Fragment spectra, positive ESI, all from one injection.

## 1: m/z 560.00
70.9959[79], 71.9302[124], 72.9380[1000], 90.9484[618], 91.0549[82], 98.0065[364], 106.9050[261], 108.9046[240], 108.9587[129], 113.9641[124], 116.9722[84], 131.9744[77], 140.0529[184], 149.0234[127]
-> Reads as inorganic or metal-containing ion. A better scan would help confirm this. Estimated probability 0.78. RT = 28.7 min

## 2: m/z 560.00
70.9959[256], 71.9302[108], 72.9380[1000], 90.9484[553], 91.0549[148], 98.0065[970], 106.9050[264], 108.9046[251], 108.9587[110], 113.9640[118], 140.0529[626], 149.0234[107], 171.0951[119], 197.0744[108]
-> Reads as inorganic or metal-containing ion. A better scan would help confirm this. Estimated probability 0.78. RT = 28.7 min

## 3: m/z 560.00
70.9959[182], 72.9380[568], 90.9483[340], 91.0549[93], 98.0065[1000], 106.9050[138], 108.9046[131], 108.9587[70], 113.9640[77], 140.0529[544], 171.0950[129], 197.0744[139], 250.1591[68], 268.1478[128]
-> Reads as inorganic or metal-containing ion. A better scan would help confirm this. Estimated probability 0.78. RT = 28.8 min

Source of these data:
Acquired on: Q Exactive
This injection: run type: standard
Dataset: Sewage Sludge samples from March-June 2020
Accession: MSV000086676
